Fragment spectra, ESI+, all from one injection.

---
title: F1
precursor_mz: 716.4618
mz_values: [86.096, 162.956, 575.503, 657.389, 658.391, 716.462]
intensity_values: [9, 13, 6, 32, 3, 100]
ion: ["C5H12N+", "C2H5KO4P+", null, "C33H63KO8P+ loss of C3H9N", null, "C36H72KNO8P+ precursor"]
Result: Probably PC 28:0, C36H72NO8P, as [M+K]+. Another ion of the same compound would help confirm this.

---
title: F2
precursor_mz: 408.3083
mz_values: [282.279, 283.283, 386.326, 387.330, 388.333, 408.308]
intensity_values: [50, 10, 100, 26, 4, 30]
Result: The ion is C22H43NNaO4+. Another ion of the same compound would help confirm this. Some main peaks are unassigned, so the spectrum may be mixed.

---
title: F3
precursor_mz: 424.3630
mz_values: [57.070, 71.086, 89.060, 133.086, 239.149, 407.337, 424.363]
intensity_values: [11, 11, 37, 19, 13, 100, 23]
ion: ["C4H9+", "C5H11+", null, null, "C10H23O6+", "C22H47O6+ loss of NH3", "C22H50NO6+ precursor"]
Result: [M+NH4]+ of C22H46O6; probably Laureth-5, CCCCCCCCCCCCOCCOCCOCCOCCOCCO or a near isomer. Class: Organooxygen compounds.
Structure candidates for C22H46O6 [M+NH4]+, most likely first: 0.75 Laureth-5, CCCCCCCCCCCCOCCOCCOCCOCCOCCO; 0.25 not listed

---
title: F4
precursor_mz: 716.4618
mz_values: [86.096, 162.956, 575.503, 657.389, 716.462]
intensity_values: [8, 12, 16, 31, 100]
ion: ["C5H12N+", "C2H5KO4P+", null, "C33H63KO8P+ loss of C3H9N", "C36H72KNO8P+ precursor"]
Result: Probably PC 28:0, C36H72NO8P, as [M+K]+. Another ion of the same compound would help confirm this.

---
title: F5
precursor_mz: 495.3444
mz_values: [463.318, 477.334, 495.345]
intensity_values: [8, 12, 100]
ion: ["C29H44NaO3+ loss of CH4O", "C30H46NaO3+ loss of H2O", "C30H48NaO4+ precursor"]
Result: Ion formula probably C30H48NaO4+.

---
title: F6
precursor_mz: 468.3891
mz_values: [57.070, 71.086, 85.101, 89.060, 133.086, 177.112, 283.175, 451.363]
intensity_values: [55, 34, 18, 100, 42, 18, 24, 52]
ion: ["C4H9+", "C5H11+", "C6H13+", null, null, null, "C12H27O7+", "C24H51O7+ loss of NH3"]
Result: Tentatively Hexaethylene glycol monododecyl ether, CCCCCCCCCCCCOCCOCCOCCOCCOCCOCCO or a related isomer (C24H50O7, [M+NH4]+). Class: Organooxygen compounds.
Structure candidates for C24H50O7 [M+NH4]+, most likely first: 0.56 Hexaethylene glycol monododecyl ether, CCCCCCCCCCCCOCCOCCOCCOCCOCCOCCO; 0.44 not listed

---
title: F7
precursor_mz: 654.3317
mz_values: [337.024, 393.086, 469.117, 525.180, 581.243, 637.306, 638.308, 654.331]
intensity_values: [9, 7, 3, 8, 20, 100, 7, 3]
ion: ["C11H15O8P2+", "C15H23O8P2+", null, "C25H35O8P2+", "C29H43O8P2+ loss of C4H11N", "C33H51O8P2+ loss of NH3", null, "C33H54NO8P2+ precursor"]
Result: [M+NH4]+ of C33H50O8P2; best candidate, uncertain: CC(C)(C)c1ccc(OP2(=O)OCC3(CO2)COP(=O)(Oc2ccc(C(C)(C)C)cc2C(C)(C)C)OC3)c(C(C)(C)C)c1.
Structure candidates for C33H50O8P2 [M+NH4]+, most likely first: 0.63 CC(C)(C)c1ccc(OP2(=O)OCC3(CO2)COP(=O)(Oc2ccc(C(C)(C)C)cc2C(C)(C)C)OC3)c(C(C)(C)C)c1; 0.37 not listed

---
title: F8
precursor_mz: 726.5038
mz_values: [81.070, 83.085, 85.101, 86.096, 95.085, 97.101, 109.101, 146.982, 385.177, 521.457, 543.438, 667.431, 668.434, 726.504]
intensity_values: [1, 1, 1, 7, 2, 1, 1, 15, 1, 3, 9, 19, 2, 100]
ion: ["C6H9+", "C6H11+", null, "C5H12N+", "C7H11+", null, "C8H13+", "C2H5NaO4P+", null, "C33H61O4+", "C33H60NaO4+", "C35H65NaO8P+ loss of C3H9N", null, "C38H74NNaO8P+ precursor"]
Result: Probably PC 30:1, C38H74NO8P, as [M+Na]+.

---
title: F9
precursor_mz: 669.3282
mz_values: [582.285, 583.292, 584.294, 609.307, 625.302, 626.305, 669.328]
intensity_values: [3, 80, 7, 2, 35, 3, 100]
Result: Ranked ion formulas (unconfirmed): C32H54NaO11S+ (92% of fragment height).

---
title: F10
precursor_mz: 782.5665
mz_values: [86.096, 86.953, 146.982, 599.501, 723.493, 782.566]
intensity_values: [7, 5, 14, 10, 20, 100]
ion: ["C5H12N+", null, "C2H5NaO4P+", "C37H68NaO4+", "C39H73NaO8P+ loss of C3H9N", "C42H82NNaO8P+ precursor"]
Result: Probably PC 34:1, C42H82NO8P, as [M+Na]+.

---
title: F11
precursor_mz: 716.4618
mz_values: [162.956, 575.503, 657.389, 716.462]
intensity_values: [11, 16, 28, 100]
ion: ["C2H5KO4P+", null, "C33H63KO8P+ loss of C3H9N", "C36H72KNO8P+ precursor"]
Result: Probably PC 28:0, C36H72NO8P, as [M+K]+. Another ion of the same compound would help confirm this.

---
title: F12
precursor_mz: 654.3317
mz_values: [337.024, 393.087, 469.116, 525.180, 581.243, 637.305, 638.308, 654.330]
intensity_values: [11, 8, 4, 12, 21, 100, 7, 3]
ion: ["C11H15O8P2+", "C15H23O8P2+", null, "C25H35O8P2+", "C29H43O8P2+ loss of C4H11N", "C33H51O8P2+ loss of NH3", null, "C33H54NO8P2+ precursor"]
Result: [M+NH4]+ of C33H50O8P2; best candidate, uncertain: CC(C)(C)c1ccc(OP2(=O)OCC3(CO2)COP(=O)(Oc2ccc(C(C)(C)C)cc2C(C)(C)C)OC3)c(C(C)(C)C)c1.
Structure candidates for C33H50O8P2 [M+NH4]+, most likely first: 0.63 CC(C)(C)c1ccc(OP2(=O)OCC3(CO2)COP(=O)(Oc2ccc(C(C)(C)C)cc2C(C)(C)C)OC3)c(C(C)(C)C)c1; 0.37 not listed

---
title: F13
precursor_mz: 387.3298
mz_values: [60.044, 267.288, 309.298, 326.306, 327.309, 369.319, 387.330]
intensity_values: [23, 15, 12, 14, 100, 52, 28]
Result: The ion is C22H44NO4+. The selected precursor is its M+1 isotope peak.

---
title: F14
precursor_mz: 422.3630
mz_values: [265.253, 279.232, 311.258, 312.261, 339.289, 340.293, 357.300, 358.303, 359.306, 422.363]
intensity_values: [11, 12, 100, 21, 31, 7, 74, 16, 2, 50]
ion: ["C18H33O+", "C18H31O2+", "C19H35O3+", null, "C21H39O3+ loss of C5H9N", null, null, null, null, "C26H48NO3+ precursor"]
Result: Ion formula probably C26H48NO3+. Another ion of the same compound would help confirm this.

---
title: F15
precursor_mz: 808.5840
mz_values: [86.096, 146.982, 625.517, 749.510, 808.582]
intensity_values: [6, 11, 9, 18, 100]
ion: ["C5H12N+", "C2H5NaO4P+", null, "C41H75NaO8P+ loss of C3H9N", "C44H84NNaO8P+ precursor"]
Result: Probably PC 36:2, C44H84NO8P, as [M+Na]+. A better scan would help confirm this.

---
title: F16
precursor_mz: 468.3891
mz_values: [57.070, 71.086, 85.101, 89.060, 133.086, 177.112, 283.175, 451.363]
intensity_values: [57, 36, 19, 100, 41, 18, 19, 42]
ion: ["C4H9+", "C5H11+", "C6H13+", null, null, null, "C12H27O7+", "C24H51O7+ loss of NH3"]
Result: Tentatively Hexaethylene glycol monododecyl ether, CCCCCCCCCCCCOCCOCCOCCOCCOCCOCCO or a related isomer (C24H50O7, [M+NH4]+). Class: Organooxygen compounds.
Structure candidates for C24H50O7 [M+NH4]+, most likely first: 0.56 Hexaethylene glycol monododecyl ether, CCCCCCCCCCCCOCCOCCOCCOCCOCCOCCO; 0.44 not listed

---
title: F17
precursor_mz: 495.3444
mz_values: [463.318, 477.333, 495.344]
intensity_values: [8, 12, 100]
ion: ["C29H44NaO3+ loss of CH4O", "C30H46NaO3+ loss of H2O", "C30H48NaO4+ precursor"]
Result: Ion formula probably C30H48NaO4+.

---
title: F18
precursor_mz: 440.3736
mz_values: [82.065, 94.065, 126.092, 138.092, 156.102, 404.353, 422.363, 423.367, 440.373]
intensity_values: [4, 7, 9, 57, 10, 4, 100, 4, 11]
ion: [null, "C6H8N+", "C7H12NO+", "C8H12NO+", "C8H14NO2+", "C26H46NO2+ loss of 2 H2O", "C26H48NO3+ loss of H2O", null, "C26H50NO4+ precursor"]
Result: Ion formula probably C26H50NO4+.

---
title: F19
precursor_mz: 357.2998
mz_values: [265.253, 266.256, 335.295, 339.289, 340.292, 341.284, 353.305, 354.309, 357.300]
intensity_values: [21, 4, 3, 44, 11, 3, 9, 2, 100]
ion: ["C18H33O+ loss of C3H8O3", null, null, "C21H39O3+ loss of H2O", null, null, null, null, "C21H41O4+ precursor"]
Result: Likely formula C21H40O4 ([M+H]+, ion C21H41O4+).

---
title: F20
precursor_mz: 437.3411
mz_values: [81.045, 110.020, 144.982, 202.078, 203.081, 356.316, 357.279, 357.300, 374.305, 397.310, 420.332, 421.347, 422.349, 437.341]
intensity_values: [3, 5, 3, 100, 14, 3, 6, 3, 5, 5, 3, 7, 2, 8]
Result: The ion is C30H45O2+. A better scan would help confirm this.

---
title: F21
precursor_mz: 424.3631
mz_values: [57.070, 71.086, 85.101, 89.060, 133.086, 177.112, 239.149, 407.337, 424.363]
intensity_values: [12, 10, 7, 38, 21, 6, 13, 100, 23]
ion: ["C4H9+", "C5H11+", "C6H13+", null, null, null, "C10H23O6+", "C22H47O6+ loss of NH3", "C22H50NO6+ precursor"]
Result: [M+NH4]+ of C22H46O6; probably Laureth-5, CCCCCCCCCCCCOCCOCCOCCOCCOCCO or a near isomer.
Structure candidates for C22H46O6 [M+NH4]+, most likely first: 0.75 Laureth-5, CCCCCCCCCCCCOCCOCCOCCOCCOCCO; 0.25 not listed

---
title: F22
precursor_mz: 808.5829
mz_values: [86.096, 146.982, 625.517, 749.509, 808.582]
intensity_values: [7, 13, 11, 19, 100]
ion: ["C5H12N+", "C2H5NaO4P+", null, "C41H75NaO8P+ loss of C3H9N", "C44H84NNaO8P+ precursor"]
Result: Probably PC 36:2, C44H84NO8P, as [M+Na]+.

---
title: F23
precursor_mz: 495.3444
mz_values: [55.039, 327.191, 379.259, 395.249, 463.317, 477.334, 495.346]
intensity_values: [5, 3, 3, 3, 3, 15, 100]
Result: Ion formula probably C30H48NaO4+.

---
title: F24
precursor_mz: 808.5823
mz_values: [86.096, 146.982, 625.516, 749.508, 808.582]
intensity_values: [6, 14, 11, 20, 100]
ion: ["C5H12N+", "C2H5NaO4P+", null, "C41H75NaO8P+ loss of C3H9N", "C44H84NNaO8P+ precursor"]
Result: Probably PC 36:2, C44H84NO8P, as [M+Na]+.

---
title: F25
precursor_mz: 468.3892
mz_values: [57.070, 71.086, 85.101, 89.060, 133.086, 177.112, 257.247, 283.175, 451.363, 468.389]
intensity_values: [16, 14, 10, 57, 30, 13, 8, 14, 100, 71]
ion: ["C4H9+", "C5H11+", "C6H13+", null, null, null, "C16H33O2+", "C12H27O7+", "C24H51O7+ loss of NH3", "C24H54NO7+ precursor"]
Result: Tentatively Hexaethylene glycol monododecyl ether, CCCCCCCCCCCCOCCOCCOCCOCCOCCOCCO or a related isomer (C24H50O7, [M+NH4]+). Class: Organooxygen compounds.
Structure candidates for C24H50O7 [M+NH4]+, most likely first: 0.66 Hexaethylene glycol monododecyl ether, CCCCCCCCCCCCOCCOCCOCCOCCOCCOCCO; 0.34 not listed

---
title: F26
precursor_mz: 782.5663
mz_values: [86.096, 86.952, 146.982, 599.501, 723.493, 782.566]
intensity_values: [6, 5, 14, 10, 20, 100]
ion: ["C5H12N+", null, "C2H5NaO4P+", "C37H68NaO4+", "C39H73NaO8P+ loss of C3H9N", "C42H82NNaO8P+ precursor"]
Result: Probably PC 34:1, C42H82NO8P, as [M+Na]+.

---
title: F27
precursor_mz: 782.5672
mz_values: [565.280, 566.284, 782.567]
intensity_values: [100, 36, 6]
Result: Ion formula probably C42H82NNaO8P+. A better scan would help confirm this. Some main peaks are unassigned, so the spectrum may be mixed.

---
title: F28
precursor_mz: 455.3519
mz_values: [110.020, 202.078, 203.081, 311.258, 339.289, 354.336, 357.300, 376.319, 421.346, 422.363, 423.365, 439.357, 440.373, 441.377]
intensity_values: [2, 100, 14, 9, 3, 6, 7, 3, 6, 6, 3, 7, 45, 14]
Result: Ion formula probably C30H47O3+. Another ion of the same compound would help confirm this.

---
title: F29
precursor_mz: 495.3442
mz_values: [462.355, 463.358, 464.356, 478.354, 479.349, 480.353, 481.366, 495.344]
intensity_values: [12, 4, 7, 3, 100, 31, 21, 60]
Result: Ion formula probably C30H48NaO4+.
